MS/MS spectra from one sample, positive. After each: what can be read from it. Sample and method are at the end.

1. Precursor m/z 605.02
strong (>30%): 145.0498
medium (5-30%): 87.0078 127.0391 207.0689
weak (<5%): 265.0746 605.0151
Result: Low-mass fragments fit 127.0391 C6H7O3+, 87.0078 C3H3O3+. Observed at 7.9 min.

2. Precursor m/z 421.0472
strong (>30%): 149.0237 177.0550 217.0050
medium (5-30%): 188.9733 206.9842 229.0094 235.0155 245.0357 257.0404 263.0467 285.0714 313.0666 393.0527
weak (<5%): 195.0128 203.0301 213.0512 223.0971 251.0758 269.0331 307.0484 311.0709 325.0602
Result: Unassigned. Observed at 8.9 min.

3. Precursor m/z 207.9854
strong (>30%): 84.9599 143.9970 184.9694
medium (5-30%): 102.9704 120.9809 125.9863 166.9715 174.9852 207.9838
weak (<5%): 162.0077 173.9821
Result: Likely inorganic or metal-containing ion. Observed at 7.2 min.

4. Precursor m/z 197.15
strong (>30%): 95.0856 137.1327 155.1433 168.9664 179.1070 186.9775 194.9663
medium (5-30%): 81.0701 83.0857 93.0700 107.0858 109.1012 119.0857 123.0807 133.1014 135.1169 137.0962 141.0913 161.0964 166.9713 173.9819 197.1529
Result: Unassigned. Observed at 7.9 min.

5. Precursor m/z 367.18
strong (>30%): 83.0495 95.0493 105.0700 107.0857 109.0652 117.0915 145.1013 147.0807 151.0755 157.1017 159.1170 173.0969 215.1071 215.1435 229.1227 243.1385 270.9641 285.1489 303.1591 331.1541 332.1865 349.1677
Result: Low-mass fragments fit 159.1170 C12H15+, 157.1017 C12H13+, 145.1013 C11H13+, 117.0915 C6H13O2+, 109.0652 C7H9O+, 107.0857 C8H11+, 105.0700 C8H9+, 95.0493 C6H7O+, 83.0495 C5H7O+. Observed at 6.2 min.

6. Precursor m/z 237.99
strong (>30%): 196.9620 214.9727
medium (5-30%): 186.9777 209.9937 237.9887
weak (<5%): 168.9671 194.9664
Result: Likely inorganic or metal-containing ion. Observed at 9.5 min.

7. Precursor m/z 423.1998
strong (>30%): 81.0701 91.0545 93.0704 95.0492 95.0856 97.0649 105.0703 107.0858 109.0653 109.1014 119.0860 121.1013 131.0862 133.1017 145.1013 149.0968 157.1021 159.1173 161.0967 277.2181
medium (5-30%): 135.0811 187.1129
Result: Low-mass fragments fit 159.1173 C12H15+, 157.1021 C12H13+, 149.0968 C10H13O+, 145.1013 C11H13+, 135.0811 C9H11O+, 133.1017 C10H13+, 131.0862 C10H11+, 121.1013 C9H13+, 119.0860 C9H11+, 109.1014 C8H13+, 109.0653 C7H9O+, 107.0858 C8H11+, 105.0703 C8H9+, 95.0856 C7H11+, 93.0704 C7H9+, 91.0545 C7H7+, 81.0701 C6H9+. Observed at 9.8 min.

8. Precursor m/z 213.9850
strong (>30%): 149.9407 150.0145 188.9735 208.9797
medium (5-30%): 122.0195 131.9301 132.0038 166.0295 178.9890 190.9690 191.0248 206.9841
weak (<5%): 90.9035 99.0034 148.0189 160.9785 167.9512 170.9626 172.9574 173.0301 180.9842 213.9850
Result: Likely inorganic or metal-containing ion. Observed at 9.1 min.

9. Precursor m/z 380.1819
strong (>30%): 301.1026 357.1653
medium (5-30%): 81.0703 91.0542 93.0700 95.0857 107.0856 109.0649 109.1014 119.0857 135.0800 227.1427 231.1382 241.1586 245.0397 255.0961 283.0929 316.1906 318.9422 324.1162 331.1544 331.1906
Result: Low-mass fragments fit 119.0857 C9H11+, 109.1014 C8H13+, 109.0649 C7H9O+, 107.0856 C8H11+, 95.0857 C7H11+, 93.0700 C7H9+, 91.0542 C7H7+, 81.0703 C6H9+. Observed at 9.6 min.

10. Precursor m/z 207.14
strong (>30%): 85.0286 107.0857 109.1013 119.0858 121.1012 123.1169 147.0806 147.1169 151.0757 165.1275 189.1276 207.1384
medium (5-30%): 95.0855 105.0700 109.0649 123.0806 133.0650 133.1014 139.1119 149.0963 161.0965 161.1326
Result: Low-mass fragments fit 161.1326 C12H17+, 149.0963 C10H13O+, 147.1169 C11H15+, 133.1014 C10H13+, 123.1169 C9H15+, 119.0858 C9H11+, 109.1013 C8H13+, 107.0857 C8H11+, 105.0700 C8H9+, 85.0286 C4H5O2+. Observed at 7.2 min.

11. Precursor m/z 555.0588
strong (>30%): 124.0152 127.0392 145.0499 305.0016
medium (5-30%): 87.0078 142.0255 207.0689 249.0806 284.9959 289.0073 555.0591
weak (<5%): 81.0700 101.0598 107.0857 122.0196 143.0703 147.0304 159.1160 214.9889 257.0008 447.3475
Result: Low-mass fragments fit 127.0392 C6H7O3+, 87.0078 C3H3O3+. Observed at 8.2 min.

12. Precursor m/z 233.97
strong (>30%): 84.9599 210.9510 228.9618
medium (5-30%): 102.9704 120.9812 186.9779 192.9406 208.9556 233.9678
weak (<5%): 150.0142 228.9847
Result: Likely inorganic or metal-containing ion. Observed at 9.2 min.

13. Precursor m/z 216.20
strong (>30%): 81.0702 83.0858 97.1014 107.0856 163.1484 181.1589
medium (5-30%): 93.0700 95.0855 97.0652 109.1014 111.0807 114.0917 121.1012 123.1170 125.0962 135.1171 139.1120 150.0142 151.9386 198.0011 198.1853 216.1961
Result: Unknown. Observed at 6.8 min.

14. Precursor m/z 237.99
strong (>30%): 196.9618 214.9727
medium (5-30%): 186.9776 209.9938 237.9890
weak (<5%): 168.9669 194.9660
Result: Likely inorganic or metal-containing ion. Observed at 8.6 min.

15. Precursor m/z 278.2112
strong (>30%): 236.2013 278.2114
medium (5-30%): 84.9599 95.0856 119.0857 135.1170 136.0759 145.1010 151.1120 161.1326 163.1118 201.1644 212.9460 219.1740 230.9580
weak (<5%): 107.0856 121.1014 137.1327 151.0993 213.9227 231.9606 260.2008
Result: Low-mass fragments fit 161.1326 C12H17+, 151.1120 C10H15O+, 145.1010 C11H13+, 137.1327 C10H17+, 135.1170 C10H15+, 121.1014 C9H13+, 119.0857 C9H11+, 107.0856 C8H11+, 95.0856 C7H11+. Observed at 8.1 min.

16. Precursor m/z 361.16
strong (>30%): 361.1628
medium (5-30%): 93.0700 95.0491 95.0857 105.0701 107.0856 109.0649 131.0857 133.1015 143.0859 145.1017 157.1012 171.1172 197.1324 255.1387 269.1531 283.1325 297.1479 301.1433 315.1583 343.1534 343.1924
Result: Low-mass fragments fit 171.1172 C13H15+, 157.1012 C12H13+, 145.1017 C11H13+, 143.0859 C11H11+, 133.1015 C10H13+, 131.0857 C10H11+, 109.0649 C7H9O+, 107.0856 C8H11+, 105.0701 C8H9+, 95.0857 C7H11+, 93.0700 C7H9+. Observed at 6.5 min.

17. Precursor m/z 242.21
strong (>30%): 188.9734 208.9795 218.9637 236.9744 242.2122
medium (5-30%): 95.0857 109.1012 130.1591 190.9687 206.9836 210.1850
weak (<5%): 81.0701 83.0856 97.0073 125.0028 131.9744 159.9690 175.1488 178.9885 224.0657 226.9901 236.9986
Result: Low-mass fragments fit 130.1591 C8H20N+, 109.1012 C8H13+, 95.0857 C7H11+. Observed at 9.4 min.

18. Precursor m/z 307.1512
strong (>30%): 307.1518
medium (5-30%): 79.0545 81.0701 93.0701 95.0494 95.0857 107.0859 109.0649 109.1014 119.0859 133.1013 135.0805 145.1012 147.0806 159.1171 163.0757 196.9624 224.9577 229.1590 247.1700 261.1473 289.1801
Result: Low-mass fragments fit 145.1012 C11H13+, 133.1013 C10H13+, 119.0859 C9H11+, 109.1014 C8H13+, 109.0649 C7H9O+, 107.0859 C8H11+, 95.0857 C7H11+, 95.0494 C6H7O+, 93.0701 C7H9+, 81.0701 C6H9+, 79.0545 C6H7+. Observed at 10.0 min.

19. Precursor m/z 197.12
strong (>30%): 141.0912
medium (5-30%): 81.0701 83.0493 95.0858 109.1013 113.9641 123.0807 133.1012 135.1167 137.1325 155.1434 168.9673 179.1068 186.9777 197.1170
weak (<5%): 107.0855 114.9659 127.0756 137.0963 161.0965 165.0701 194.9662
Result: No annotation. Observed at 10.0 min.

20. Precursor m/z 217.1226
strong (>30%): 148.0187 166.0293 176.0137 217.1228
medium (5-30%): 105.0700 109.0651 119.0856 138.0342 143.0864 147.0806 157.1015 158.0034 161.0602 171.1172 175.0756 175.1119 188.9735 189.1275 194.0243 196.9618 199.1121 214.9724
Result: Low-mass fragments fit 171.1172 C13H15+, 157.1015 C12H13+, 143.0864 C11H11+, 119.0856 C9H11+, 109.0651 C7H9O+, 105.0700 C8H9+. Observed at 9.2 min.

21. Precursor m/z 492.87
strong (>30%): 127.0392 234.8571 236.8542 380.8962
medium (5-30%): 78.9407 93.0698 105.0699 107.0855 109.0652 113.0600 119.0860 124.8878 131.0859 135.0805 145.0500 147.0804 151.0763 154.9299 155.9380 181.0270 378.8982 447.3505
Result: Low-mass fragments fit 151.0763 C9H11O2+, 131.0859 C10H11+, 127.0392 C6H7O3+, 119.0860 C9H11+, 113.0600 C6H9O2+, 109.0652 C7H9O+, 107.0855 C8H11+, 105.0699 C8H9+, 93.0698 C7H9+. Observed at 7.3 min.

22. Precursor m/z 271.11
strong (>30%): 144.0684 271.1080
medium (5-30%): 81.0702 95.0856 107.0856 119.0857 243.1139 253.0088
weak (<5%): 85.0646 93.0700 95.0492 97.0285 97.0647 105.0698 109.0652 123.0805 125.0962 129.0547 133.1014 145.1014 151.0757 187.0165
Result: Low-mass fragments fit 119.0857 C9H11+, 107.0856 C8H11+, 95.0856 C7H11+, 81.0702 C6H9+. Observed at 6.5 min.

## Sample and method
Study organism: Pseudonitzschia
Acquired on: Q-Exactive
Material: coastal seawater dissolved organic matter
Extract: unfiltered
Setting: coastal seawater site
Project: Pseudonitzschia Metabolomes
Accession: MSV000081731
